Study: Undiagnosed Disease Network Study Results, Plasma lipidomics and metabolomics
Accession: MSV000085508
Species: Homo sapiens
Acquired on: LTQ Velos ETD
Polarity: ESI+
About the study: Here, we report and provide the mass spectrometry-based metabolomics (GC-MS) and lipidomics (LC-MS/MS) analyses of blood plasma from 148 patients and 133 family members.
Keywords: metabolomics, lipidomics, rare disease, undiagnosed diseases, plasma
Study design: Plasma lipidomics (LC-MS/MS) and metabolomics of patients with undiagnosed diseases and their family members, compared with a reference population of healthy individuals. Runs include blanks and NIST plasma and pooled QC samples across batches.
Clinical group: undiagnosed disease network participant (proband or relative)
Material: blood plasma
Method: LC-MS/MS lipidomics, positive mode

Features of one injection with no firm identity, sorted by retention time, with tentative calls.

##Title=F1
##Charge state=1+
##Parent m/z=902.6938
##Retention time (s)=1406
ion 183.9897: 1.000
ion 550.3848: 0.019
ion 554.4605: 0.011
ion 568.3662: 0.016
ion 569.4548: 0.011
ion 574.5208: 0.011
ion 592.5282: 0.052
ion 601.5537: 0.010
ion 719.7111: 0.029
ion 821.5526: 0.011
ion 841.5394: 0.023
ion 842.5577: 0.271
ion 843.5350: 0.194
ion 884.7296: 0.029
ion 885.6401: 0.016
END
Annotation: Tentative composition C54H97NO7P+. A better scan would help confirm this. Much of the strong signal is not assigned to this ion.

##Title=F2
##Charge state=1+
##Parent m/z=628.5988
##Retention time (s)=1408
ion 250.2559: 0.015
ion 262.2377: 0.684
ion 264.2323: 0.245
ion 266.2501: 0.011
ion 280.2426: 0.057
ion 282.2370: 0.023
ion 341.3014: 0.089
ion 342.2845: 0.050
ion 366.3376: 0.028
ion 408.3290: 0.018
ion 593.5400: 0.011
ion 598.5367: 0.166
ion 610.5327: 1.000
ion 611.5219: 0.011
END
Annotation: Composition C42H78NO2+; not identified further. A better scan would help confirm this. Much of the strong signal is not assigned to this ion.

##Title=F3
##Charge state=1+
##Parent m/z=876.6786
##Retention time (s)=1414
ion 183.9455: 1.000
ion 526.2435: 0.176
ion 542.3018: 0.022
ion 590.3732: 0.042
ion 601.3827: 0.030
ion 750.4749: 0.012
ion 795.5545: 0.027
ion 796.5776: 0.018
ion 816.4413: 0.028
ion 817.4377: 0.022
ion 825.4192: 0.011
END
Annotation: Tentative composition C52H95NO7P+. A better scan would help confirm this. Much of the strong signal is not assigned to this ion.

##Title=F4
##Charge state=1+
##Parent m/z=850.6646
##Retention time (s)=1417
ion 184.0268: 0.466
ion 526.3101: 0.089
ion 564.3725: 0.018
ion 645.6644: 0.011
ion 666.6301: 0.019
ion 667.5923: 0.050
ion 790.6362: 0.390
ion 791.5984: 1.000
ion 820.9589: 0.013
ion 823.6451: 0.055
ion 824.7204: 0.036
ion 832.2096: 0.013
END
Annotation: Composition C50H93NO7P+; not identified further. A better scan would help confirm this.

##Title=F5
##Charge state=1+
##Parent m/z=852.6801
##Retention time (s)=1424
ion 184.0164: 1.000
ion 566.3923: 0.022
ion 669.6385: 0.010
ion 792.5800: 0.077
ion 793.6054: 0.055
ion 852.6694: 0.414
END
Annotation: Tentative composition C50H95NO7P+. A better scan would help confirm this.

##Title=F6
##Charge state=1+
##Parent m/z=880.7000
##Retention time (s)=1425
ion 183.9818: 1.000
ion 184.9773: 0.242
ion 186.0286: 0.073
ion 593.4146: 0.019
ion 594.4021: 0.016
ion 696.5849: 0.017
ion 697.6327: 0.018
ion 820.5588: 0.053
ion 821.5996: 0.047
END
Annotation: Tentative composition C52H97NO7P+. What was isolated is the M+2 isotope of that ion.

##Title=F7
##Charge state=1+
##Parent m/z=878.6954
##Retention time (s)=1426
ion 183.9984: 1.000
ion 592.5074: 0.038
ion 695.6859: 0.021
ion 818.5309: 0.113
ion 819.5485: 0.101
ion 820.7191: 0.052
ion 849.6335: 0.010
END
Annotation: Tentative composition C52H97NO7P+. A better scan would help confirm this.

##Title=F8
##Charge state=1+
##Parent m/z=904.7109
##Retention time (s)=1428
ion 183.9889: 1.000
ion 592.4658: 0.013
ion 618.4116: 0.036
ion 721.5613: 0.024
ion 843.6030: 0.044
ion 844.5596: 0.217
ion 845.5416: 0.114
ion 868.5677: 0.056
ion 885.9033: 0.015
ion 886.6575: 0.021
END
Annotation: Tentative composition C54H99NO7P+. A better scan would help confirm this.

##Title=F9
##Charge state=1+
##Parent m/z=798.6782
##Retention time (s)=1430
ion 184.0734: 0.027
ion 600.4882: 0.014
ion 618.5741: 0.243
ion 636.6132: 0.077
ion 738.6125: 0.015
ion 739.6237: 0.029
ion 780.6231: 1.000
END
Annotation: Composition C47H92NO8+; not identified further. A better scan would help confirm this. Much of the strong signal is not assigned to this ion.

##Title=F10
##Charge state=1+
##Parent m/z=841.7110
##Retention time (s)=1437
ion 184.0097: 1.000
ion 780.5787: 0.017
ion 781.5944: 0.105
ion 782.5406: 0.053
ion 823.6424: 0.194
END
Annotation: Composition C49H98N2O6P+; not identified further. A better scan would help confirm this.

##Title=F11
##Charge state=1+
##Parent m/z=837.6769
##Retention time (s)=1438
ion 146.9815: 0.108 C2H5NaO4P+
ion 614.6230: 0.023
ion 632.6331: 0.023
ion 654.6147: 1.000
ion 655.6270: 0.018
ion 778.6074: 0.465 C44H86NNaO6P+ (C3H9N lost)
ion 837.6802: 0.039 C47H95N2NaO6P+ precursor
END
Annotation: Likely the lipid SM 42:1;O2 (C47H95N2O6P, [M+Na]+). (p = 0.83)

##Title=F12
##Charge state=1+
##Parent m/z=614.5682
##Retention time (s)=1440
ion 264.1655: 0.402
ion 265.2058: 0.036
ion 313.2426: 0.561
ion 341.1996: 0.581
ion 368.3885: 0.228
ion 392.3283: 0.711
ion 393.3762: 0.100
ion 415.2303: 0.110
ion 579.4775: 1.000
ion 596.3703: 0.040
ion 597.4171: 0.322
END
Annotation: Tentative composition C37H76NO5+.

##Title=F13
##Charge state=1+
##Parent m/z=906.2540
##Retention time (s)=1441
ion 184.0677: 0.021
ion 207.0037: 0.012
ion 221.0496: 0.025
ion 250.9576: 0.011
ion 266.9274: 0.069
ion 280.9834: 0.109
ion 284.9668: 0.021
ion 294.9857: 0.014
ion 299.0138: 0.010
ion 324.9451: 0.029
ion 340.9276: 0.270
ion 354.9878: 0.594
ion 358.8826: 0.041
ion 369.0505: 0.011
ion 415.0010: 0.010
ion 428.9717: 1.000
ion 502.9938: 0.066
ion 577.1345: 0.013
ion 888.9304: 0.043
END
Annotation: Likely siloxane background ion. A better scan would help confirm this. (p = 0.93)

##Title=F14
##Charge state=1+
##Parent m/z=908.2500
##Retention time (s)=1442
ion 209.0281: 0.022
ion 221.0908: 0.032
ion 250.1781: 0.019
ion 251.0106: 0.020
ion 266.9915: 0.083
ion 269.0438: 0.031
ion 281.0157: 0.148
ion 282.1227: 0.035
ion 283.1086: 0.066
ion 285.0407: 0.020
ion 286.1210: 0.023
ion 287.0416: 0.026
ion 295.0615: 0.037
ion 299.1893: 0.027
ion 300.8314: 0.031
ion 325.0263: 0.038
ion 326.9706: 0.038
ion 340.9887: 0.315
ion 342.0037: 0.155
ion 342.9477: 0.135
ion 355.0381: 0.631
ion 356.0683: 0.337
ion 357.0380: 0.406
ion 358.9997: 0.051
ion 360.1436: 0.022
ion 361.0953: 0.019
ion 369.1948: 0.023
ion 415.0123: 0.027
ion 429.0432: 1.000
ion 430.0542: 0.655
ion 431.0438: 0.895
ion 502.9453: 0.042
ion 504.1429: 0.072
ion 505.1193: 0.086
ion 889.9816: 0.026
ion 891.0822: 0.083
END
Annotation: Likely siloxane background ion. A better scan would help confirm this. (p = 0.93)

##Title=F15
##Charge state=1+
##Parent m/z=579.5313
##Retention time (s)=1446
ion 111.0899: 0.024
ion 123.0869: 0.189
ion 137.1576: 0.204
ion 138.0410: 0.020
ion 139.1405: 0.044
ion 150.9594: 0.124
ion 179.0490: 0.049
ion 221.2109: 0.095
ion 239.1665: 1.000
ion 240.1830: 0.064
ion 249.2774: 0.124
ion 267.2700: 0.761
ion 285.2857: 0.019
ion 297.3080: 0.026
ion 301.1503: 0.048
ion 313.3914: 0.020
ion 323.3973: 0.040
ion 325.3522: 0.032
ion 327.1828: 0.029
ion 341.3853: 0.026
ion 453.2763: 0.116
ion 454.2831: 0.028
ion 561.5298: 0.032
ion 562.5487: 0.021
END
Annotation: Composition C37H71O4+; not identified further. A better scan would help confirm this.

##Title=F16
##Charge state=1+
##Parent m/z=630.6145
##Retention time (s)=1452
ion 252.2680: 0.123 C17H34N+
ion 264.2679: 1.000 C18H34N+
ion 282.2784: 0.199 C18H36NO+
ion 612.6062: 0.023
ion 630.6165: 0.021 C42H80NO2+ precursor
END
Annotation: Tentatively the lipid Cer 42:2;O2 (C42H81NO3, [M+H-H2O]+). (p = 0.67)
